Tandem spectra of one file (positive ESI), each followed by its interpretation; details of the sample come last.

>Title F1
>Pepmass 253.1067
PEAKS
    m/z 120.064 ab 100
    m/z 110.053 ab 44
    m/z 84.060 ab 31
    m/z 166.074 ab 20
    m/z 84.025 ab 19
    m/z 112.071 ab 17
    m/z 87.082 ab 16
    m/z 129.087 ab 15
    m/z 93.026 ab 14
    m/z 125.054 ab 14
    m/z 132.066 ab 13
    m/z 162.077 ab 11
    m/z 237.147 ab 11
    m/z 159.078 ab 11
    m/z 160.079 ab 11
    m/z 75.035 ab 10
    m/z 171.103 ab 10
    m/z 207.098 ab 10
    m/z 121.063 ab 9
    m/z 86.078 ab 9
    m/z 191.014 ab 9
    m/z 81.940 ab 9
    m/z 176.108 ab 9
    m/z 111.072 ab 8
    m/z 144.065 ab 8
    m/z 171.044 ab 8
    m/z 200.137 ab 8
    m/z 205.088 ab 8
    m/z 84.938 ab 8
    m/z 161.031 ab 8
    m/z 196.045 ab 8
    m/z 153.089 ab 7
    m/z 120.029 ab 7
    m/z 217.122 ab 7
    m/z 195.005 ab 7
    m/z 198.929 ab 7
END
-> By mass alone: 144.065 C6H10NO3+, 132.066 C5H10NO3+. tR 1.6 min.

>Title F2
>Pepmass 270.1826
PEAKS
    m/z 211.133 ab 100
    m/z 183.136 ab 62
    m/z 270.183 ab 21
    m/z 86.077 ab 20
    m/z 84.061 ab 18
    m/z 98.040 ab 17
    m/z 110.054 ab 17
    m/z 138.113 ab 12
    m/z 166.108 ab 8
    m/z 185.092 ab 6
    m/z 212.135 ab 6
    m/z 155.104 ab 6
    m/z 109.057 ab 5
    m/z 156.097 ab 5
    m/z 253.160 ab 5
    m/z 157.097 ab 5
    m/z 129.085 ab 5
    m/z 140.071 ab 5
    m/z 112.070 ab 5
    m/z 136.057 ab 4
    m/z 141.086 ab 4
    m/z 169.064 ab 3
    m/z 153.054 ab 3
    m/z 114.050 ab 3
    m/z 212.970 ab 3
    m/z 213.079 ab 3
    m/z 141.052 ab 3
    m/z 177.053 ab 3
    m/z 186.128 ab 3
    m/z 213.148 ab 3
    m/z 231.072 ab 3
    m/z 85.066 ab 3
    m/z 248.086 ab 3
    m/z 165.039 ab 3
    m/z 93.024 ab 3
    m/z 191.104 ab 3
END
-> Tentative formulas, best first: C13H24N3O3+, score 0.18. tR 1.6 min.

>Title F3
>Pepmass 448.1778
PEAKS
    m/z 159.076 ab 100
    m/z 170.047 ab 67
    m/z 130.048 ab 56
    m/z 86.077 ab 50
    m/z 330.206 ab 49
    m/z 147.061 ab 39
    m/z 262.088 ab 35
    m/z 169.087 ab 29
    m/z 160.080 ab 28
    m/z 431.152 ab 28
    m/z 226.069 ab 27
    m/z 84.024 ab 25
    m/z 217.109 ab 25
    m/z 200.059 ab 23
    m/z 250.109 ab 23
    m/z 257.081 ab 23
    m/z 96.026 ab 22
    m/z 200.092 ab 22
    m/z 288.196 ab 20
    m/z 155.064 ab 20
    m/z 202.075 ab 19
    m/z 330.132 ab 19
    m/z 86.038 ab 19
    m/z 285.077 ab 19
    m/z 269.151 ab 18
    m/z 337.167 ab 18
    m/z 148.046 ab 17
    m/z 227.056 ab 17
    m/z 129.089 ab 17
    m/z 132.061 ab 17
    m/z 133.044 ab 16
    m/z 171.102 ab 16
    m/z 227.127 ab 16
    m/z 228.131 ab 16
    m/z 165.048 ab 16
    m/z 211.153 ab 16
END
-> Neutral losses: NH3 to 431.152. By mass alone: 159.076 C6H11N2O3+. tR 1.7 min.

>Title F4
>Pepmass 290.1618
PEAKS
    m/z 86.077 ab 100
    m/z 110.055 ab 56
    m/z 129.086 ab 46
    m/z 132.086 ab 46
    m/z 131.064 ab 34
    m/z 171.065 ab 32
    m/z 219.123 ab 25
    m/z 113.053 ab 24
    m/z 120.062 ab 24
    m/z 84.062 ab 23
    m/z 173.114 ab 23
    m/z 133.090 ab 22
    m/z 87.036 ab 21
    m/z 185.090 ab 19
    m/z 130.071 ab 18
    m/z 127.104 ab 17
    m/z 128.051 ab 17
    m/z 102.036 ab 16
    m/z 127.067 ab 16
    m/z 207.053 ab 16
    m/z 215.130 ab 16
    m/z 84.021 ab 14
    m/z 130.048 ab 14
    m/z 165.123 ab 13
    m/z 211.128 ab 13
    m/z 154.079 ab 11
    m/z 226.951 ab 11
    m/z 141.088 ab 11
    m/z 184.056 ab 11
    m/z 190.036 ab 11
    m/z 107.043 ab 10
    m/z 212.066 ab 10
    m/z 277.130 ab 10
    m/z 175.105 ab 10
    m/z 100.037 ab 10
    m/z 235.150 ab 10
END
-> Neutral losses: C2H5NO2 to 215.130. tR 1.7 min.

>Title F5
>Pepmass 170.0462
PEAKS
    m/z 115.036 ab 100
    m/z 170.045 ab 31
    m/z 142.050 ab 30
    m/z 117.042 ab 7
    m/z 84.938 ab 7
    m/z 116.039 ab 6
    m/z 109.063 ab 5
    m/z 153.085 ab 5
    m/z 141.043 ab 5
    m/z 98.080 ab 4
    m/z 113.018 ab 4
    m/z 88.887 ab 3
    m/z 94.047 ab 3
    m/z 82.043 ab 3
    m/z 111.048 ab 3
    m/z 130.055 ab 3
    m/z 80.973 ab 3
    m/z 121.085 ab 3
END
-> Neutral losses: CO to 142.050. By mass alone: 142.050 C6H8NO3+. tR 1.9 min.

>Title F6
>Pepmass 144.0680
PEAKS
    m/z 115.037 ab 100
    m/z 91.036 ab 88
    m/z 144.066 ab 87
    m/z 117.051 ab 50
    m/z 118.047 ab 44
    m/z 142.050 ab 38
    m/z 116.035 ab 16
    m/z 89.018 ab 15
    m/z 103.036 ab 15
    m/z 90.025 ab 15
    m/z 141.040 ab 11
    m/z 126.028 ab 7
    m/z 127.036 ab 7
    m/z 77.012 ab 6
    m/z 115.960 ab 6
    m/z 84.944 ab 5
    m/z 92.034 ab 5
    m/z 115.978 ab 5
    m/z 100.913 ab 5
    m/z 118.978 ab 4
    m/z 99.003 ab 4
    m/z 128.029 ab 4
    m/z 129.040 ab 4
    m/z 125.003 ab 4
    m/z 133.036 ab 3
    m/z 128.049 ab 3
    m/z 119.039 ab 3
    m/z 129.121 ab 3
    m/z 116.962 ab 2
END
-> By mass alone: 116.035 C4H6NO3+. tR 2.0 min.

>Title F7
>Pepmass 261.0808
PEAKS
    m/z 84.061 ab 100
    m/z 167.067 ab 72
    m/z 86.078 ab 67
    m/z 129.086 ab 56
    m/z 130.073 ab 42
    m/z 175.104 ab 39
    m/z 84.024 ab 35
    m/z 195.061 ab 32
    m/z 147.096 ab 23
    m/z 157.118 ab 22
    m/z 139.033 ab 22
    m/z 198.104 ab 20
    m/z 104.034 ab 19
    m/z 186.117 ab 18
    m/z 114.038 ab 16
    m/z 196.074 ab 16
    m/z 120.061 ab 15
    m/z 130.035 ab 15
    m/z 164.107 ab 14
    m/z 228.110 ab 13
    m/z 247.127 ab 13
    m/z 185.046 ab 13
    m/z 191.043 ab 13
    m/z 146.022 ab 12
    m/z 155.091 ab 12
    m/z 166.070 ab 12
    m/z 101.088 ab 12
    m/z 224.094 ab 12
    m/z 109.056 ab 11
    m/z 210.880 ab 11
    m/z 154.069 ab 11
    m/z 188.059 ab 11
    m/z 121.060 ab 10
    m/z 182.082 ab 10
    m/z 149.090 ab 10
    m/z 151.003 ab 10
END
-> Neutral losses: C2H8NO4P to 120.061. By mass alone: 104.034 C3H6NO3+. tR 2.0 min.

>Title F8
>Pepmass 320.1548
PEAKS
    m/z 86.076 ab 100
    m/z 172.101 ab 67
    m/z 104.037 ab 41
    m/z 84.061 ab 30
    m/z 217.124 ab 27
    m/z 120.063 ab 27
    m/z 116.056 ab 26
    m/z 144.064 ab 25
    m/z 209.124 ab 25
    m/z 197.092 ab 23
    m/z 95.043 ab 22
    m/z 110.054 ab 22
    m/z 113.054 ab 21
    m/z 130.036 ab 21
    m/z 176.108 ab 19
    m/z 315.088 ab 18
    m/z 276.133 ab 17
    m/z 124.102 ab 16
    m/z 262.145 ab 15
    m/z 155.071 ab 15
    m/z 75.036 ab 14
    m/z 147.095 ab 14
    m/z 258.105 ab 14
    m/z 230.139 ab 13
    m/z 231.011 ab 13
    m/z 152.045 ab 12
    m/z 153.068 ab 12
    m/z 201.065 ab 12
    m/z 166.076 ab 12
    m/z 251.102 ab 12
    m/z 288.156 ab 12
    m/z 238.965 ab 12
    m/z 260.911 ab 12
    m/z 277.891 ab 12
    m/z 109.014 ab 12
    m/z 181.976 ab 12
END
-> By mass alone: 155.071 C8H11O3+. tR 2.2 min.

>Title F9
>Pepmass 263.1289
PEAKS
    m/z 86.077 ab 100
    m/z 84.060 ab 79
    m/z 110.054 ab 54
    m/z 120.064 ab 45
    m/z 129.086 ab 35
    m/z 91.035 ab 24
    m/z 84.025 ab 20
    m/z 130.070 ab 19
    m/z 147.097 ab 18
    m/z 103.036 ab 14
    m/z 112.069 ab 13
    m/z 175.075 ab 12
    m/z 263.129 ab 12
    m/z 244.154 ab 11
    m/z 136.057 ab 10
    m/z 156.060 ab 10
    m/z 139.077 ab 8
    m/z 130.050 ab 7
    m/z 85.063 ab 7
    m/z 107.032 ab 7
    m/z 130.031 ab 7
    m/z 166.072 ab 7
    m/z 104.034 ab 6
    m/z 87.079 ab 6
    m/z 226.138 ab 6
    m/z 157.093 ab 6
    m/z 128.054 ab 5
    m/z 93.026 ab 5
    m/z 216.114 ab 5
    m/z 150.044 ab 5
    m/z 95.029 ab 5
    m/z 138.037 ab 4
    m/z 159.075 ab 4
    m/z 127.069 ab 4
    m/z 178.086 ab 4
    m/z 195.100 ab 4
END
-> Unknown. tR 2.4 min.

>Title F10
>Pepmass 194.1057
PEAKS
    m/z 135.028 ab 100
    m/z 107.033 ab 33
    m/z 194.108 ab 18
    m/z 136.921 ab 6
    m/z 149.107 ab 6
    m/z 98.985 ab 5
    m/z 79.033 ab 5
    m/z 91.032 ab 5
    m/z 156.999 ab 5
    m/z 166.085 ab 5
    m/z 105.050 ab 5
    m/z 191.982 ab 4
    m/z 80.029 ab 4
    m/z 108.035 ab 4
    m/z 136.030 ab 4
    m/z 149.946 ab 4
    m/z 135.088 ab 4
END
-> By mass alone: 149.107 C9H13N2+. tR 5.3 min.

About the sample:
Acquired on: maXis
Run type: medium control
Time: 72 h anaerobic incubation
Method: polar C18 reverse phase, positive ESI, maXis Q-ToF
Strain: Prevotella veroralis F0319
Medium: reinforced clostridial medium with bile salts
Extract: methanol
Project: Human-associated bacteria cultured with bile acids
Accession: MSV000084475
